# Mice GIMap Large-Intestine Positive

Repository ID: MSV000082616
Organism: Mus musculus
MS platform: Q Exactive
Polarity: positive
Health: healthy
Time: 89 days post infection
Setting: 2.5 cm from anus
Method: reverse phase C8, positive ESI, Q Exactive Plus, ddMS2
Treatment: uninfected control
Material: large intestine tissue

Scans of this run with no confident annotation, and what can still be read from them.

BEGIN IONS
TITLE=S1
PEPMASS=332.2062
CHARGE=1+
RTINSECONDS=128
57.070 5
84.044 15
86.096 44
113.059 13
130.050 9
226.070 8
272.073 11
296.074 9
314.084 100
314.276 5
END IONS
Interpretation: Tentative composition C16H30NO6+. A better scan would help confirm this.

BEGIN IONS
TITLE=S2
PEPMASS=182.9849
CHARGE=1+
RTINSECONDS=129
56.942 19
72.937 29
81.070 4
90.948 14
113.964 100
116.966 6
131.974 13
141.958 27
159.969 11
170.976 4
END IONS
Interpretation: Reads as inorganic or metal-containing ion. (p = 0.80)

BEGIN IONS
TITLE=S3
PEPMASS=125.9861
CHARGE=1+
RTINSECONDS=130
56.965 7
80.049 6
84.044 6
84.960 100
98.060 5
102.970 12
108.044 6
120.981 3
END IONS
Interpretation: Reads as calcium adduct ion (CaC3H4NO2+). (p = 0.65)

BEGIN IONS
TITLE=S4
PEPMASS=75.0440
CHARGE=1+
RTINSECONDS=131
56.965 31
57.034 100 C3H5O+ loss of H2O
58.029 6
75.044 10 C3H7O2+ (precursor)
END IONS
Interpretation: Likely formula C3H6O2 ([M+H]+, ion C3H7O2+). (p = 0.98).
Ranked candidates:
propionate, CCC(=O)O as [M+H]+, p=21%
Reuterin, O=CCCO as [M+H]+, p=13%
Hydroxyacetone, CC(=O)CO as [M+H]+, p=11%
Glycerol, OCC(O)CO as [M+H-H2O]+, p=5%
something else, p=50%

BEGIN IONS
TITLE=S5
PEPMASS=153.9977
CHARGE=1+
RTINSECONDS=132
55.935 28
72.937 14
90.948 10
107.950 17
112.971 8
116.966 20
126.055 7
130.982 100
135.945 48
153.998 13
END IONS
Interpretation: Reads as inorganic or metal-containing ion. A better scan would help confirm this. (p = 0.78)

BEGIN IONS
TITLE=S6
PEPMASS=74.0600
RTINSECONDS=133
56.050 58 C3H6N+ loss of H2O
57.034 24 C3H5O+ loss of NH3
57.045 4
57.070 3
74.060 100 C3H8NO+ (precursor)
END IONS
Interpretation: [M+H]+ of C3H7NO; best candidate, uncertain: Aminoacetone, CC(=O)CN. (p = 0.52).
Ranked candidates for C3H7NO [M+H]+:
Aminoacetone, CC(=O)CN, p=52%
something else, p=48%

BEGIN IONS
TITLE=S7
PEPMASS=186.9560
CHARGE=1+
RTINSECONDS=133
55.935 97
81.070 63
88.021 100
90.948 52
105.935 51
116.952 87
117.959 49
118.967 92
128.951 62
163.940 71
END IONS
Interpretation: Reads as inorganic or metal-containing ion. (p = 0.80)

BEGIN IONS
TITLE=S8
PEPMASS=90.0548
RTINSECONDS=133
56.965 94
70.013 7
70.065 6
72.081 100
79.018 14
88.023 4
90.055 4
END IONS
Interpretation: Composition C3H8NO2+; not identified further. Much of the strong signal is not assigned to this ion.

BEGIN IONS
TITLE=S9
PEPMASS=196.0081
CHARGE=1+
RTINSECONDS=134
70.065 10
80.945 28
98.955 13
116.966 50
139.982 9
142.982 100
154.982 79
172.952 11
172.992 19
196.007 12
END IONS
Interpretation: Reads as inorganic or metal-containing ion. (p = 0.80)

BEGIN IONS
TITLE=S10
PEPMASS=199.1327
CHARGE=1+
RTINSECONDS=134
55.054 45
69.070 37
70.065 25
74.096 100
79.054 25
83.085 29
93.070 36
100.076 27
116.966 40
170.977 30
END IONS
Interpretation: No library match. No confident formula. Small ions: 93.070 C7H9+, 83.085 C6H11+, 79.054 C6H7+, 74.096 C4H12N+, 69.070 C5H9+, 55.054 C4H7+.

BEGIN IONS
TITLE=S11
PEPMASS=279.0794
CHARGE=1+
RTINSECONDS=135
67.054 13 C5H7+
70.065 12 C4H8N+
81.070 12 C6H9+
86.006 42 C3H4NS+
132.011 69 C4H6NO2S+ from *C1NC(C(=O)O)CS1
134.060 16 C8H8NO+ from *c1c[nH]c2ccc(O)cc12
146.060 12 C9H8NO+ from *Cc1c[nH]c2ccc(O)cc12
148.075 100 C9H10NO+ from *Cc1c[nH]c2ccc(O)cc12
149.023 51 C8H5O3+
190.032 33 C10H8NOS+ loss of C3H7NO2
END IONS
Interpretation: [M+H]+ of C13H14N2O3S, probably O=C(O)C1CSC(Cc2c[nH]c3ccc(O)cc23)N1. Class: Carboxylic acids and derivatives. (p = 0.72).
Ranked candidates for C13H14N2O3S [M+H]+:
O=C(O)C1CSC(Cc2c[nH]c3ccc(O)cc23)N1, p=72%
something else, p=28%

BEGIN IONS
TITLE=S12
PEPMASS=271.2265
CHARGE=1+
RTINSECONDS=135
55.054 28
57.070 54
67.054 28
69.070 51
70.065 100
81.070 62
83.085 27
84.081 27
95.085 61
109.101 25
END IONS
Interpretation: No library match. No confident formula. Small ions: 109.101 C8H13+, 95.085 C7H11+, 83.085 C6H11+, 81.070 C6H9+, 70.065 C4H8N+, 69.070 C5H9+, 67.054 C5H7+, 57.070 C4H9+, 55.054 C4H7+.

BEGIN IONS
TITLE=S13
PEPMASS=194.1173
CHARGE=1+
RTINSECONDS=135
58.065 23 C3H8N+
82.933 3
107.049 16 C7H7O+ loss of C4H9NO
120.081 3
135.044 90 C8H7O2+ loss of C3H9N
140.986 5
141.970 3
152.986 4
170.973 5
194.117 100 C11H16NO2+ (precursor)
END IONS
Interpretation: [M]+ of C11H16NO2; best candidate, uncertain: (4-carboxyphenyl)methyl-trimethylazanium, C[N+](C)(C)Cc1ccc(C(=O)O)cc1. (p = 0.56).
Ranked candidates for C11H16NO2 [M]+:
(4-carboxyphenyl)methyl-trimethylazanium, C[N+](C)(C)Cc1ccc(C(=O)O)cc1, p=56%
(3-carboxyphenyl)methyl-trimethylazanium, C[N+](C)(C)Cc1cccc(C(=O)O)c1, p=6%
something else, p=38%

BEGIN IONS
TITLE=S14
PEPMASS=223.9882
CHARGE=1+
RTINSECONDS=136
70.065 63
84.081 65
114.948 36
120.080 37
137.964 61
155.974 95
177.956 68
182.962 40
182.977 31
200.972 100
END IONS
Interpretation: Reads as inorganic or metal-containing ion. (p = 0.65)

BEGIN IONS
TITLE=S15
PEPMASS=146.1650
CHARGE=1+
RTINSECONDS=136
72.081 100 C4H10N+ loss of C3H10N2
84.081 8
86.096 16 C5H12N+ loss of C2H8N2
87.044 19
91.054 10
100.075 10
112.112 22
118.065 50
128.049 13
129.138 10 C7H17N2+ loss of NH3
END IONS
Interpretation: Likely spermidine, NCCCCNCCCN or a close isomer (C7H19N3, [M+H]+). (p = 0.88).
Ranked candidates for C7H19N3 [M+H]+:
spermidine, NCCCCNCCCN, p=49%
something else, p=51%
